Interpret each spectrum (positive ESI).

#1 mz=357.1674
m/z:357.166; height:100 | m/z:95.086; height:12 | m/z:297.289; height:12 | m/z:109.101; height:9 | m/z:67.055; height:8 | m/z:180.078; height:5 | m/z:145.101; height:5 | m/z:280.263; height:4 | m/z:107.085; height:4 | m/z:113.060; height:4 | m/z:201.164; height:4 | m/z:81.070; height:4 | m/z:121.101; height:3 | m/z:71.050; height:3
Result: Small ions: 113.060 C6H9O2+, 109.101 C8H13+, 107.085 C8H11+, 95.086 C7H11+, 81.070 C6H9+, 71.050 C4H7O+, 67.055 C5H7+. It comes off at 3.5 min.

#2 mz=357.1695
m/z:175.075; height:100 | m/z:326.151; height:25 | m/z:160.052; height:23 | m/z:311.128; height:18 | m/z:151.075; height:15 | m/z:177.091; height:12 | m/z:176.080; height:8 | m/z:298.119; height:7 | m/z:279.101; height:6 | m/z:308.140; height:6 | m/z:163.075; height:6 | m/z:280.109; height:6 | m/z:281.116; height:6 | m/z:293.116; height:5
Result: Not annotated. It comes off at 3.9 min.

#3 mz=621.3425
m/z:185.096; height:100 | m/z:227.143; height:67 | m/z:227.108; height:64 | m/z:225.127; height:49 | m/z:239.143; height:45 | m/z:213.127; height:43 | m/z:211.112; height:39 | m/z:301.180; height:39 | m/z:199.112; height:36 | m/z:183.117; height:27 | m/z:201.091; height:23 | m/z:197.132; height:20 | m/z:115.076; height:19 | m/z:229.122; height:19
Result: Small ions: 115.076 C6H11O2+. It comes off at 4.6 min.

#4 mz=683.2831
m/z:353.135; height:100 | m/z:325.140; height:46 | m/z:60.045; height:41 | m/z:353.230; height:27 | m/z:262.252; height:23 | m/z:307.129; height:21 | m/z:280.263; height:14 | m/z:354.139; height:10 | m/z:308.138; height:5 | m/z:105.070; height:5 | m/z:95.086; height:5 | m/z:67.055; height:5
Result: Small ions: 105.070 C8H9+, 60.045 C2H6NO+. It comes off at 4.1 min.

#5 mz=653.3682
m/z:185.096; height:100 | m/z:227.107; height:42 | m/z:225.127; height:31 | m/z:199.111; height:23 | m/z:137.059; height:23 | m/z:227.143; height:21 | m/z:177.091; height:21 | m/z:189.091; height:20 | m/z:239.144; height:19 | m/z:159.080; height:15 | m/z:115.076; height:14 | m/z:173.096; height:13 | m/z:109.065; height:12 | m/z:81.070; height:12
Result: Small ions: 115.076 C6H11O2+, 109.065 C7H9O+, 81.070 C6H9+. It comes off at 4.4 min.

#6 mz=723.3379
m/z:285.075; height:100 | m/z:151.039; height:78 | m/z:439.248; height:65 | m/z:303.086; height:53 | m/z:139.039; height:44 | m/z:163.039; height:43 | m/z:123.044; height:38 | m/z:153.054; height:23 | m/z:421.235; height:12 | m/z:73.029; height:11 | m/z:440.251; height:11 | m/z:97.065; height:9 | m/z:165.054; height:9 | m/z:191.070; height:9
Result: Small ions: 123.044 C7H7O2+, 97.065 C6H9O+, 73.029 C3H5O2+. It comes off at 4.1 min.

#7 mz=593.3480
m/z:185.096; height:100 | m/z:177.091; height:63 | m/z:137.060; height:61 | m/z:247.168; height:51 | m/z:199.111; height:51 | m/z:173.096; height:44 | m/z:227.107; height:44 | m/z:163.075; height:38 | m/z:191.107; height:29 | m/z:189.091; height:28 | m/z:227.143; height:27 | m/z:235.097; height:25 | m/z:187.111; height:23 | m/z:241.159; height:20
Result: Unknown. It comes off at 4.0 min.

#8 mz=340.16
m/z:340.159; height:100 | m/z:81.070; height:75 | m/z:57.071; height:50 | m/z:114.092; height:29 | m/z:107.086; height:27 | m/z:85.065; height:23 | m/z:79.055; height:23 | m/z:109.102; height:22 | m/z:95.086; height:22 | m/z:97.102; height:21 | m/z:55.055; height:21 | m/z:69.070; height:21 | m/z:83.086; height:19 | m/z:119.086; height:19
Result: Small ions: 119.086 C9H11+, 114.092 C6H12NO+, 109.102 C8H13+, 107.086 C8H11+, 97.102 C7H13+, 95.086 C7H11+, 85.065 C5H9O+, 83.086 C6H11+, 81.070 C6H9+, 79.055 C6H7+, 69.070 C5H9+, 57.071 C4H9+, 55.055 C4H7+. It comes off at 4.6 min.

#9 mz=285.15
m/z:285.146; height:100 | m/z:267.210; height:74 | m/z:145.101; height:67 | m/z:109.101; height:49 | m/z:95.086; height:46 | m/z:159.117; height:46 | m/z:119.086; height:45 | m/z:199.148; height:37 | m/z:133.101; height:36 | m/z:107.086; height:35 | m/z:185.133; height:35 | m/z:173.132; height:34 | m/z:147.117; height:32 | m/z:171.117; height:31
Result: Small ions: 173.132 C13H17+, 171.117 C13H15+, 119.086 C9H11+, 109.101 C8H13+, 107.086 C8H11+, 95.086 C7H11+. It comes off at 5.0 min.

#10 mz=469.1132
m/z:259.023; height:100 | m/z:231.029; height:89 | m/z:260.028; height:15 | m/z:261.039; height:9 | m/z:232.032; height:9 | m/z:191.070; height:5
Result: No annotation. It comes off at 3.5 min.

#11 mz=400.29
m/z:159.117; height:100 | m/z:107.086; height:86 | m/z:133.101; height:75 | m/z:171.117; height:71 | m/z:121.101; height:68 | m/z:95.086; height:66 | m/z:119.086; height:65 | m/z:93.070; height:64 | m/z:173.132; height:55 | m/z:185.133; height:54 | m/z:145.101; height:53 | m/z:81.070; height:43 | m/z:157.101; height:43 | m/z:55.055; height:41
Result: Small ions: 173.132 C13H17+, 171.117 C13H15+, 157.101 C12H13+, 119.086 C9H11+, 107.086 C8H11+, 95.086 C7H11+, 93.070 C7H9+, 81.070 C6H9+, 55.055 C4H7+. It comes off at 5.1 min.

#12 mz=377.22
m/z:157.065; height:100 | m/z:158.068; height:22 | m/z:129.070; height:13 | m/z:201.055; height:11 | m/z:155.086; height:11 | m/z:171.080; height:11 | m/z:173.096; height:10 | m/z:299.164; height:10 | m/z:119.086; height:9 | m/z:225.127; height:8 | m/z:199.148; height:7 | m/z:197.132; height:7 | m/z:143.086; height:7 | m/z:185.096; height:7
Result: Small ions: 155.086 C12H11+, 143.086 C11H11+, 129.070 C10H9+, 119.086 C9H11+. It comes off at 3.8 min.

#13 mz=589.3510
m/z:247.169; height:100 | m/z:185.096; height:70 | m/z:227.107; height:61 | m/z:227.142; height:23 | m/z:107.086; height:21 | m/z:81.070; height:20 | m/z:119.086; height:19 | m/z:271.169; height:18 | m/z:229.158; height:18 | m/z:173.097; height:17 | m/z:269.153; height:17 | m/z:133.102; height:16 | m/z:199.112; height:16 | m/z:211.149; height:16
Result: Small ions: 119.086 C9H11+, 107.086 C8H11+, 81.070 C6H9+. It comes off at 5.0 min.

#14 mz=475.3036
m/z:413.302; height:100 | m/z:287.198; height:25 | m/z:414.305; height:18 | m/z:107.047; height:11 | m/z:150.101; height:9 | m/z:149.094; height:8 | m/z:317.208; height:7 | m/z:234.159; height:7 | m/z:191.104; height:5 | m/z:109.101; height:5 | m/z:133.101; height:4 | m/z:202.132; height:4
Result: Unknown. It comes off at 5.1 min.

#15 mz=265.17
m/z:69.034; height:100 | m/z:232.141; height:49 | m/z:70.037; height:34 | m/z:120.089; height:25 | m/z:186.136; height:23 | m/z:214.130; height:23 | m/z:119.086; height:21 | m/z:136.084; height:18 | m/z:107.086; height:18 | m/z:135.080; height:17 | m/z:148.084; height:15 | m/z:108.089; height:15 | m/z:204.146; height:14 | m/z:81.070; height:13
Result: Small ions: 119.086 C9H11+, 107.086 C8H11+, 81.070 C6H9+. It comes off at 4.5 min.

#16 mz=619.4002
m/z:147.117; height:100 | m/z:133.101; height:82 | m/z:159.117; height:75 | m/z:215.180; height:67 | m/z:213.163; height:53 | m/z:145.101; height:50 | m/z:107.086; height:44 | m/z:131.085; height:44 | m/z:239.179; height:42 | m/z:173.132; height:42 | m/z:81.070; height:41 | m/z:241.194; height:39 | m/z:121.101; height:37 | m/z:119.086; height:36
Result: Small ions: 173.132 C13H17+, 131.085 C10H11+, 119.086 C9H11+, 107.086 C8H11+, 81.070 C6H9+. It comes off at 4.7 min.

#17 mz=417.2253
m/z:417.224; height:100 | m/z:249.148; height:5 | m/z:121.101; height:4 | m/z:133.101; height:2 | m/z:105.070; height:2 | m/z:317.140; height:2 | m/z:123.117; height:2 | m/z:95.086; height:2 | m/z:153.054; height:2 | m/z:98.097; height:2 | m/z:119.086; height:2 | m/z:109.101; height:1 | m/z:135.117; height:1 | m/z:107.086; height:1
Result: Small ions: 123.117 C9H15+, 119.086 C9H11+, 109.101 C8H13+, 107.086 C8H11+, 105.070 C8H9+, 98.097 C6H12N+, 95.086 C7H11+. It comes off at 4.3 min.

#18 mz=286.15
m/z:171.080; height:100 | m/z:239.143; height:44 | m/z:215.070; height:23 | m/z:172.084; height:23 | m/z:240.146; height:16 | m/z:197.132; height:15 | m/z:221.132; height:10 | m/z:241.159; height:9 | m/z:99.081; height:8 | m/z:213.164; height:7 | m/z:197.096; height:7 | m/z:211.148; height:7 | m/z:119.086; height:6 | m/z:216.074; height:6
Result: No confident match or formula. It comes off at 4.0 min.

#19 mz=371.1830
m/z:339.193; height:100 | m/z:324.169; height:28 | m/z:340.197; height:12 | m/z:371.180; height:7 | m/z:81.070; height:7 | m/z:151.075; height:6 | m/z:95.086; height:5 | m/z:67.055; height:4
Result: Small ions: 95.086 C7H11+, 81.070 C6H9+. It comes off at 4.5 min.

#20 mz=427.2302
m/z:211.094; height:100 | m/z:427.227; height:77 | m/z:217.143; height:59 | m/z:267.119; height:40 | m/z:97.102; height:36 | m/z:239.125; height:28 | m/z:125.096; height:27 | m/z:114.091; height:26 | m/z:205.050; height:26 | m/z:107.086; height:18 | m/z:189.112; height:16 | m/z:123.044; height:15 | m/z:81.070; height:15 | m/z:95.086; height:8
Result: Small ions: 125.096 C8H13O+, 123.044 C7H7O2+, 114.091 C6H12NO+, 107.086 C8H11+, 97.102 C7H13+, 95.086 C7H11+, 81.070 C6H9+. It comes off at 3.5 min.

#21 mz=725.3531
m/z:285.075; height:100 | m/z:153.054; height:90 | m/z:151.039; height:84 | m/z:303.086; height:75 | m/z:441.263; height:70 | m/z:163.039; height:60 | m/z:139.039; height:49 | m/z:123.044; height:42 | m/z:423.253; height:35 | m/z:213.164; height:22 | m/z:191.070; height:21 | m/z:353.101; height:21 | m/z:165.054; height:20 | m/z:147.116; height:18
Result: Small ions: 123.044 C7H7O2+. It comes off at 3.9 min.

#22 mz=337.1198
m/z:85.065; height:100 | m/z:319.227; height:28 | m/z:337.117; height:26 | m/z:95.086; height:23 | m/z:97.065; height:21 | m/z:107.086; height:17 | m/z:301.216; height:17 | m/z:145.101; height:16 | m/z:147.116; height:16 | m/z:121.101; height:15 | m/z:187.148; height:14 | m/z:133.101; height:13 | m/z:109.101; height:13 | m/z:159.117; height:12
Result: Small ions: 109.101 C8H13+, 107.086 C8H11+, 97.065 C6H9O+, 95.086 C7H11+, 85.065 C5H9O+. It comes off at 3.6 min.

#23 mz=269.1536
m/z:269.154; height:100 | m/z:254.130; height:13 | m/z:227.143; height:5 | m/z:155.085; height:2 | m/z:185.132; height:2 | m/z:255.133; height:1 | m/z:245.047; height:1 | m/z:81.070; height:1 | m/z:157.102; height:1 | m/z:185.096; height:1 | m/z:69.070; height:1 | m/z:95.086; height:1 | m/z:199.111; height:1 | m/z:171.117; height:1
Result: Small ions: 171.117 C13H15+, 157.102 C12H13+, 155.085 C12H11+, 95.086 C7H11+, 81.070 C6H9+, 69.070 C5H9+. It comes off at 4.0 min.

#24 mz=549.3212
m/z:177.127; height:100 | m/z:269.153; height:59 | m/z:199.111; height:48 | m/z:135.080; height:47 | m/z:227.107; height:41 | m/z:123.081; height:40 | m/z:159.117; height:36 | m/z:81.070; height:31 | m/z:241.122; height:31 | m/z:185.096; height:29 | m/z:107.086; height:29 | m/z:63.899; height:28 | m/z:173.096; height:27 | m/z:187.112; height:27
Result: Small ions: 135.080 C9H11O+, 123.081 C8H11O+, 107.086 C8H11+, 81.070 C6H9+. It comes off at 4.7 min.

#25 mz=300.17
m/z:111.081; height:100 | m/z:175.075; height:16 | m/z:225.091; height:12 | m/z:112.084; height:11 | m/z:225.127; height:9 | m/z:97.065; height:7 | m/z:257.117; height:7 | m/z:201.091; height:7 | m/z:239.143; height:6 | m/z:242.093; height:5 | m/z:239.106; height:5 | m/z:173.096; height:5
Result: Small ions: 111.081 C7H11O+, 97.065 C6H9O+. It comes off at 4.6 min.

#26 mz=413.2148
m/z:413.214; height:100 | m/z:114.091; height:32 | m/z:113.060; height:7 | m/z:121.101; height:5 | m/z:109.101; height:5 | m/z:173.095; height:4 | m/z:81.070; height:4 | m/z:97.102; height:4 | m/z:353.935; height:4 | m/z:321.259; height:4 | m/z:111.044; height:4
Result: Small ions: 114.091 C6H12NO+, 111.044 C6H7O2+, 109.101 C8H13+, 97.102 C7H13+, 81.070 C6H9+. It comes off at 3.3 min.

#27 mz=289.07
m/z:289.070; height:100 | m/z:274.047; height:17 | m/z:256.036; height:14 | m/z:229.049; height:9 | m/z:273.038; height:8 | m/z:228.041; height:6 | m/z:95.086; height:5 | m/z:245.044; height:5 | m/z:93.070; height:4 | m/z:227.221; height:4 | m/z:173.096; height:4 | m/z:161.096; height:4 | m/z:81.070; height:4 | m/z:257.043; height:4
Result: Small ions: 95.086 C7H11+, 93.070 C7H9+, 81.070 C6H9+. It comes off at 4.2 min.

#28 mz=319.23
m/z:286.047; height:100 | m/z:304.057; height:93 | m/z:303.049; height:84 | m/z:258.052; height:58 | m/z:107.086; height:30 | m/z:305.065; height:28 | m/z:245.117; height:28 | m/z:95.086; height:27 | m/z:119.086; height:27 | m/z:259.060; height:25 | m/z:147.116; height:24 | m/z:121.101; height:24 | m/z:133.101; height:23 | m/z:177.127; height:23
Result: Small ions: 119.086 C9H11+, 107.086 C8H11+, 95.086 C7H11+. It comes off at 4.3 min.

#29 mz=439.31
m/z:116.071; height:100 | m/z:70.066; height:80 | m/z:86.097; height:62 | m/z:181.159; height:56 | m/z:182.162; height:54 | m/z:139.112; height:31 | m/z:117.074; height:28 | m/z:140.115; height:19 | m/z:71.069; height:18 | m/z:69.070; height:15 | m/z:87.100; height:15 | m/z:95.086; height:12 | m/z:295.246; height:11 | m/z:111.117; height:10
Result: Small ions: 139.112 C9H15O+, 116.071 C5H10NO2+, 111.117 C8H15+, 95.086 C7H11+, 86.097 C5H12N+, 70.066 C4H8N+, 69.070 C5H9+. Commonly read as 86.097 (leucine or isoleucine immonium), 70.066 (proline immonium), though other structures fit. It comes off at 5.0 min.

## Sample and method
Source: Euphorbiaceae
Mass spectrometer: Q-Exactive Plus
Preparation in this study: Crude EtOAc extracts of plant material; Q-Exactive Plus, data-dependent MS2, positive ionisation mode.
Method: Q-Exactive Plus, ddMS2, positive mode
Extract: ethyl acetate
Material: plant crude extract
Setting: New Caledonia
Dataset: New Caledonian Euphorbiaceae part1
Tags: euphorbiaceae, new-caledonia
MassIVE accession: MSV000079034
